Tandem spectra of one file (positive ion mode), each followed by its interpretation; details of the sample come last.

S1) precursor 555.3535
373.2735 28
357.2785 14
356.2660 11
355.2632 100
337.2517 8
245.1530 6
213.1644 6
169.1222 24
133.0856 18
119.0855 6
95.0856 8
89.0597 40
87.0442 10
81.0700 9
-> Ion C30H51O9+, likely [M+H]+ of C30H50O9; structure open. Class: Steroids and steroid derivatives. Estimated probability 0.94. RT 4.8 min.
Annotated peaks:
  373.2735: C24H37O3+
  357.2785: C24H37O2+
  245.1530: C16H21O2+
  213.1644: C16H21+
  169.1222: C10H17O2+
  119.0855: C9H11+
  95.0856: C7H11+
  89.0597: C4H9O2+
  87.0442: C4H7O2+
  81.0700: C6H9+

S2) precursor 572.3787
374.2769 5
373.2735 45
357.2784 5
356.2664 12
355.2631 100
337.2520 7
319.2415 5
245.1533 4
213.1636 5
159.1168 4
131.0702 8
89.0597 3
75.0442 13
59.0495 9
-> Ion C30H54NO9+, likely [M+NH4]+ of C30H50O9; structure open. Some main peaks are unassigned, so the spectrum may be mixed. RT 4.8 min.

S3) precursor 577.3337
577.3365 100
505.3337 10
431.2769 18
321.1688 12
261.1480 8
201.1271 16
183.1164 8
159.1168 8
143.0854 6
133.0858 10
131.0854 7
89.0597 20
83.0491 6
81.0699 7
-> Ion formula probably C30H50NaO9+. Estimated probability 0.51. RT 4.8 min.
Annotated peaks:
  577.3365: C30H50NaO9+ precursor
  431.2769: C24H40NaO5+
  321.1688: C18H25O5+
  261.1480: C16H21O3+
  201.1271: C14H17O+
  183.1164: C14H15+
  159.1168: C12H15+
  143.0854: C11H11+
  131.0854: C10H11+
  89.0597: C4H9O2+
  83.0491: C5H7O+
  81.0699: C6H9+

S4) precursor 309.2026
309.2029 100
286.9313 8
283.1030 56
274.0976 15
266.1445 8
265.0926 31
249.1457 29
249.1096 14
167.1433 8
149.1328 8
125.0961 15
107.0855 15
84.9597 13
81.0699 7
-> Ion formula probably C16H30NaO4+. A better scan would help confirm this. RT 4.8 min.

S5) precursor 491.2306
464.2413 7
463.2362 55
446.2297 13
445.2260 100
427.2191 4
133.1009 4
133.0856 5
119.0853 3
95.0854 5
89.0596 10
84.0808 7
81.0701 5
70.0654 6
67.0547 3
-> Losses from the precursor: CO to 463.2362, CH2O2 to 445.2260. Fragments with one fitting formula: 95.0854 C7H11+, 89.0596 C4H9O2+, 84.0808 C5H10N+, 81.0701 C6H9+, 70.0654 C4H8N+. Formula candidates: C32H31N2O3+ (83% of fragment height). RT 4.9 min.

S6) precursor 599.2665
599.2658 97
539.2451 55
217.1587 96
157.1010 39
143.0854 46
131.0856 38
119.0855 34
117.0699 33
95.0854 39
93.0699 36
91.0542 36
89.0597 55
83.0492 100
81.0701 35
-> Ion C27H44NaO13+, likely [M+Na]+ of C27H44O13; structure open. Another ion of the same compound would help confirm this. Estimated probability 0.74. RT 4.9 min.
Annotated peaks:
  599.2658: C27H44NaO13+ precursor
  539.2451: C25H40NaO11+
  217.1587: C15H21O+
  157.1010: C12H13+
  143.0854: C11H11+
  131.0856: C10H11+
  119.0855: C9H11+
  117.0699: C9H9+
  95.0854: C7H11+
  93.0699: C7H9+
  91.0542: C7H7+
  89.0597: C4H9O2+
  83.0492: C5H7O+
  81.0701: C6H9+

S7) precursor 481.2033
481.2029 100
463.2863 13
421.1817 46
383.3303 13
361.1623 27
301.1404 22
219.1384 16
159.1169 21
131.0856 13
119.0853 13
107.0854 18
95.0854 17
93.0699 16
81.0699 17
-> Ion C22H34NaO10+, likely [M+Na]+ of C22H34O10; structure open. Estimated probability 0.81. RT 4.9 min.
Annotated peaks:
  481.2029: C22H34NaO10+ precursor
  421.1817: C20H30NaO8+
  361.1623: C18H26NaO6+
  301.1404: C16H22NaO4+
  219.1384: C14H19O2+
  159.1169: C12H15+
  131.0856: C10H11+
  119.0853: C9H11+
  107.0854: C8H11+
  95.0854: C7H11+
  93.0699: C7H9+
  81.0699: C6H9+

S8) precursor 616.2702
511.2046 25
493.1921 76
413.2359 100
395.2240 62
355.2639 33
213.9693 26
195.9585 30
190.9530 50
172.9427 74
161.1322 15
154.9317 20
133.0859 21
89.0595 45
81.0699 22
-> Fragments with one fitting formula: 161.1322 C12H17+, 89.0595 C4H9O2+, 81.0699 C6H9+. Commonly read as 89.0595 (polyethylene glycol unit), though other structures fit. RT 4.9 min.

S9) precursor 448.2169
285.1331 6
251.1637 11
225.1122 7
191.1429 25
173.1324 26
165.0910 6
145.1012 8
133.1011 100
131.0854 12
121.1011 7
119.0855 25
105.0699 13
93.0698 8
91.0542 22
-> Ion C20H34NO10+, likely [M+NH4]+ of C20H30O10; structure open. Estimated probability 0.81. RT 4.9 min.
Ranked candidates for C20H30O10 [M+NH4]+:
  CC(=O)OC(C)CC(CC(CC1CC(OC(C)=O)CC(=O)O1)OC(C)=O)OC(C)=O: 0.29
  CC(=O)OCC1C(COC(C)=O)C(COC(C)=O)C(COC(C)=O)C1COC(C)=O: 0.03
  other: 0.68
Annotated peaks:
  285.1331: C14H21O6+
  251.1637: C15H23O3+
  225.1122: C12H17O4+
  191.1429: C13H19O+
  173.1324: C13H17+
  165.0910: C10H13O2+
  145.1012: C11H13+
  131.0854: C10H11+
  121.1011: C9H13+
  119.0855: C9H11+
  105.0699: C8H9+
  93.0698: C7H9+
  91.0542: C7H7+

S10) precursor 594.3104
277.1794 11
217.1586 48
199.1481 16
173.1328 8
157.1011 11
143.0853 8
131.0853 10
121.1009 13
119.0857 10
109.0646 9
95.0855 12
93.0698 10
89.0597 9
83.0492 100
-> Ion C27H48NO13+, likely [M+NH4]+ of C27H44O13; structure open. Estimated probability 0.81. RT 4.9 min.
Annotated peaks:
  277.1794: C17H25O3+
  217.1586: C15H21O+
  199.1481: C15H19+
  173.1328: C13H17+
  157.1011: C12H13+
  143.0853: C11H11+
  131.0853: C10H11+
  121.1009: C9H13+
  119.0857: C9H11+
  109.0646: C7H9O+
  95.0855: C7H11+
  93.0698: C7H9+
  89.0597: C4H9O2+
  83.0492: C5H7O+

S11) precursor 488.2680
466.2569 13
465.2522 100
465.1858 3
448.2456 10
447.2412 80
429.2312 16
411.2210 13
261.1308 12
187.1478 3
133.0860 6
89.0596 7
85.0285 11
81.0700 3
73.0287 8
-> Fragments with one fitting formula: 89.0596 C4H9O2+, 85.0285 C4H5O2+, 73.0287 C3H5O2+. RT 4.9 min.

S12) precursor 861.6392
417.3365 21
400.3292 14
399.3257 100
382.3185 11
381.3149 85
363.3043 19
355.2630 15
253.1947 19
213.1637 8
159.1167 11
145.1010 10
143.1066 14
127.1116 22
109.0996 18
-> Fragments with one fitting formula: 159.1167 C12H15+, 145.1010 C11H13+, 143.1066 C8H15O2+, 127.1116 C8H15O+. RT 4.9 min.

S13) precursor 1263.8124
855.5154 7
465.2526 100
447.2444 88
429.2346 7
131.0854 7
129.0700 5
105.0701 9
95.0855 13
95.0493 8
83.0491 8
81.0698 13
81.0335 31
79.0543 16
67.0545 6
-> Fragments with one fitting formula: 131.0854 C10H11+, 129.0700 C10H9+, 105.0701 C8H9+, 95.0855 C7H11+, 95.0493 C6H7O+, 83.0491 C5H7O+, 81.0698 C6H9+, 81.0335 C5H5O+, 79.0543 C6H7+, 67.0545 C5H7+. RT 4.9 min.

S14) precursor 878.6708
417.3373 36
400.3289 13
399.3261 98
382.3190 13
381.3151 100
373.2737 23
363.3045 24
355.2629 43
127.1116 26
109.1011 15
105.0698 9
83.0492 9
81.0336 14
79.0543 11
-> Fragments with one fitting formula: 127.1116 C8H15O+, 109.1011 C8H13+, 105.0698 C8H9+, 83.0492 C5H7O+, 81.0336 C5H5O+, 79.0543 C6H7+. RT 4.9 min.

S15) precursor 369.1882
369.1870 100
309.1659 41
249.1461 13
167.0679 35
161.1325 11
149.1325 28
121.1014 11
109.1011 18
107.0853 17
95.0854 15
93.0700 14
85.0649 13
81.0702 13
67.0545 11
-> Ion C17H30NaO7+, likely [M+Na]+ of C17H30O7; structure open. Estimated probability 0.75. RT 4.9 min.
Annotated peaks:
  369.1870: C17H30NaO7+ precursor
  309.1659: C15H26NaO5+
  249.1461: C13H22NaO3+
  167.0679: C7H12NaO3+
  161.1325: C12H17+
  149.1325: C11H17+
  121.1014: C9H13+
  109.1011: C8H13+
  107.0853: C8H11+
  95.0854: C7H11+
  93.0700: C7H9+
  85.0649: C5H9O+
  81.0702: C6H9+
  67.0545: C5H7+

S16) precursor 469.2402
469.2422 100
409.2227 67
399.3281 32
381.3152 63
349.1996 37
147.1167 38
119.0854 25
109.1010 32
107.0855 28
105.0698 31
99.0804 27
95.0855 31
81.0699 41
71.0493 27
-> Fragments with one fitting formula: 147.1167 C11H15+, 119.0854 C9H11+, 109.1010 C8H13+, 107.0855 C8H11+, 105.0698 C8H9+, 99.0804 C6H11O+, 95.0855 C7H11+, 81.0699 C6H9+, 71.0493 C4H7O+. RT 4.9 min.

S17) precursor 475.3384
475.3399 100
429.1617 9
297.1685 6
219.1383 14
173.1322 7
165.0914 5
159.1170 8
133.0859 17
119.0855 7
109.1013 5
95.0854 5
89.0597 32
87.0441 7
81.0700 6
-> Ion C27H48NaO5+, likely [M+Na]+ of C27H48O5; structure open. Estimated probability 0.80. RT 5.0 min.
Annotated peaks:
  475.3399: C27H48NaO5+ precursor
  297.1685: C16H25O5+
  219.1383: C14H19O2+
  173.1322: C13H17+
  165.0914: C10H13O2+
  159.1170: C12H15+
  119.0855: C9H11+
  109.1013: C8H13+
  95.0854: C7H11+
  87.0441: C4H7O2+
  81.0700: C6H9+

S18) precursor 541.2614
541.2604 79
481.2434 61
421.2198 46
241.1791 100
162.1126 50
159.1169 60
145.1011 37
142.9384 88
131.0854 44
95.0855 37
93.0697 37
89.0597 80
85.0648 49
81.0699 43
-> Fragments with one fitting formula: 162.1126 C7H16NO3+, 159.1169 C12H15+, 145.1011 C11H13+, 131.0854 C10H11+, 95.0855 C7H11+, 93.0697 C7H9+, 89.0597 C4H9O2+, 85.0648 C5H9O+, 81.0699 C6H9+. Commonly read as 89.0597 (polyethylene glycol unit), though other structures fit. RT 5.0 min.

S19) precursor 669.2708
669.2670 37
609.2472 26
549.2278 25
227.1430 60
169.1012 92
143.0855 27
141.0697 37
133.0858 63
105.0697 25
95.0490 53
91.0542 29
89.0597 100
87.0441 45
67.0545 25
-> Ion formula probably C30H46NaO15+. Another ion of the same compound would help confirm this. Estimated probability 0.66. RT 5.0 min.
Annotated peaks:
  669.2670: C30H46NaO15+ precursor
  227.1430: C16H19O+
  169.1012: C13H13+
  143.0855: C11H11+
  141.0697: C11H9+
  105.0697: C8H9+
  95.0490: C6H7O+
  91.0542: C7H7+
  89.0597: C4H9O2+
  87.0441: C4H7O2+
  67.0545: C5H7+

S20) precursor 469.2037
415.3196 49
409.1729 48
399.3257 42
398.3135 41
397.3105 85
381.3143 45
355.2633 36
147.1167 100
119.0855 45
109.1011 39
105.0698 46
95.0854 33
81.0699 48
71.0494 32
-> Ion C21H34NaO10+, likely [M+Na]+ of C21H34O10; structure open. Estimated probability 0.74. RT 5.0 min.
Annotated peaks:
  147.1167: C11H15+
  119.0855: C9H11+
  109.1011: C8H13+
  105.0698: C8H9+
  95.0854: C7H11+
  81.0699: C6H9+
  71.0494: C4H7O+

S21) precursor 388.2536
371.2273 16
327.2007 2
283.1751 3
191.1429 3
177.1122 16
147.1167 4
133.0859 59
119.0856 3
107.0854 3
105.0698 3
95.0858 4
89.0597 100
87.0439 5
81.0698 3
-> Likely Octaethylene glycol, OCCOCCOCCOCCOCCOCCOCCOCCO (C16H34O9, [M+NH4]+). Class: Organooxygen compounds. Estimated probability 0.88. RT 5.0 min.
Ranked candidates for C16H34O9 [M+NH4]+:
  Octaethylene glycol, OCCOCCOCCOCCOCCOCCOCCOCCO: 0.88
  other: 0.12
Annotated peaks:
  371.2273: C16H35O9+
  177.1122: C8H17O4+ (piece *CCOCCOCCOCCO)
  147.1167: C11H15+
  89.0597: C4H9O2+ (piece *CCOCCO)
  87.0439: C4H7O2+

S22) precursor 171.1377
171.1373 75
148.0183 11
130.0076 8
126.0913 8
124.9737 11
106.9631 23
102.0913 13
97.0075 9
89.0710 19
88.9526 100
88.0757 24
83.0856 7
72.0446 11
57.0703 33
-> Composition C10H19O2+; not identified further. Some main peaks are unassigned, so the spectrum may be mixed. RT 5.0 min.

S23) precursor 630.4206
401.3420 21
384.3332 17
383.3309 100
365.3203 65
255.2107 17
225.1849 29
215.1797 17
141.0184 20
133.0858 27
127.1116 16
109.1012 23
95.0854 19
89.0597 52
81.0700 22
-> Ion C33H60NO10+, likely [M+NH4]+ of C33H56O10; structure open. Estimated probability 0.93. RT 5.0 min.
Annotated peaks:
  401.3420: C27H45O2+
  255.2107: C19H27+
  225.1849: C14H25O2+
  215.1797: C16H23+
  141.0184: C6H5O4+
  127.1116: C8H15O+
  109.1012: C8H13+
  95.0854: C7H11+
  89.0597: C4H9O2+
  81.0700: C6H9+

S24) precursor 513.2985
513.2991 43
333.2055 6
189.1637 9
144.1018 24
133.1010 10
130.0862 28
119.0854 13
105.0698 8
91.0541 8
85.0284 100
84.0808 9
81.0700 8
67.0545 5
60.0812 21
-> Formula candidates: C26H45N2O6S+ (100% of fragment height). Under C26H45N2O6S+: peaks explained: 333.2055 C20H29O4+, 189.1637 C14H21+, 144.1018 C7H14NO2+, 130.0862 C6H12NO2+, 119.0854 C9H11+, 105.0698 C8H9+, 91.0541 C7H7+, 85.0284 C4H5O2+, 84.0808 C5H10N+, 81.0700 C6H9+, 67.0545 C5H7+, 60.0812 C3H10N+. RT 5.0 min.

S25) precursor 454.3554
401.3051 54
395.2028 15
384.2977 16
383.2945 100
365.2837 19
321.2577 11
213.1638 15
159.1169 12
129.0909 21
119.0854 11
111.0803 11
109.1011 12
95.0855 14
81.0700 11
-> Fragments with one fitting formula: 159.1169 C12H15+, 129.0909 C7H13O2+, 119.0854 C9H11+, 111.0803 C7H11O+, 109.1011 C8H13+, 95.0855 C7H11+, 81.0700 C6H9+. RT 5.0 min.

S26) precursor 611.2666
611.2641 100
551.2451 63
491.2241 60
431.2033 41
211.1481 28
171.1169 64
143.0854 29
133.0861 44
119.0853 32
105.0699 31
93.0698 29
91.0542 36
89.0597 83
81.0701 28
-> Ion formula probably C28H44NaO13+. Estimated probability 0.59. RT 5.0 min.
Annotated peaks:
  611.2641: C28H44NaO13+ precursor
  551.2451: C26H40NaO11+
  491.2241: C24H36NaO9+
  431.2033: C22H32NaO7+
  211.1481: C16H19+
  171.1169: C13H15+
  143.0854: C11H11+
  119.0853: C9H11+
  105.0699: C8H9+
  93.0698: C7H9+
  91.0542: C7H7+
  89.0597: C4H9O2+
  81.0701: C6H9+

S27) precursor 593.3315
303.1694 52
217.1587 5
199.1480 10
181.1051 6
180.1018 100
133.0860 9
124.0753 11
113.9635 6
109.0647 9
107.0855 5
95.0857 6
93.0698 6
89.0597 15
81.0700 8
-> Tentatively Urobilinogen, CCC1=C(C)C(Cc2[nH]c(Cc3[nH]c(CC4NC(=O)C(C)=C4CC)c(C)c3CCC(=O)O)c(CCC(=O)O)c2C)NC1=O (C33H44N4O6, [M+H]+). Class: Tetrapyrroles and derivatives. Estimated probability 0.58. RT 5.0 min.
Ranked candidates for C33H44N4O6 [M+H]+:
  Urobilinogen, CCC1=C(C)C(Cc2[nH]c(Cc3[nH]c(CC4NC(=O)C(C)=C4CC)c(C)c3CCC(=O)O)c(CCC(=O)O)c2C)NC1=O: 0.58
  CCC1=C(C)C(Cc2[nH]c(Cc3[nH]c(CC4NC(=O)C(CC)=C4C)c(C)c3CCC(=O)O)c(CCC(=O)O)c2C)NC1=O: 0.07
  other: 0.35
Annotated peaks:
  303.1694: C17H23N2O3+
  217.1587: C15H21O+
  199.1480: C15H19+
  180.1018: C10H14NO2+
  124.0753: C7H10NO+
  109.0647: C7H9O+
  107.0855: C8H11+
  95.0857: C7H11+
  93.0698: C7H9+
  81.0700: C6H9+

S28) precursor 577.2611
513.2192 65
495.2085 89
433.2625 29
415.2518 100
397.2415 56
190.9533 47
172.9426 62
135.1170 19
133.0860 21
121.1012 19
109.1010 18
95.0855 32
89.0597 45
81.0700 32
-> Fragments with one fitting formula: 135.1170 C10H15+, 121.1012 C9H13+, 109.1010 C8H13+, 95.0855 C7H11+, 89.0597 C4H9O2+, 81.0700 C6H9+. Commonly read as 89.0597 (polyethylene glycol unit), though other structures fit. RT 5.0 min.

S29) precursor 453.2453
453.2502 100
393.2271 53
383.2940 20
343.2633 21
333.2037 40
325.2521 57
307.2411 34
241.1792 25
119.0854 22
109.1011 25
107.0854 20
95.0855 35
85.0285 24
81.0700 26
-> Fragments with one fitting formula: 119.0854 C9H11+, 109.1011 C8H13+, 107.0854 C8H11+, 95.0855 C7H11+, 85.0285 C4H5O2+, 81.0700 C6H9+. RT 5.1 min.

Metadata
Organism or sample type: Homo sapiens
Mass spectrometer: Q Exactive
Study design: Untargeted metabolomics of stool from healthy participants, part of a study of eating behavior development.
Material: stool
Clinical group: healthy
Method: C18 RP-UHPLC, Q Exactive, positive mode
Extract: ethanol-water (9:1)
Study: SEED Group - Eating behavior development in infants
Keywords: Metabolomics
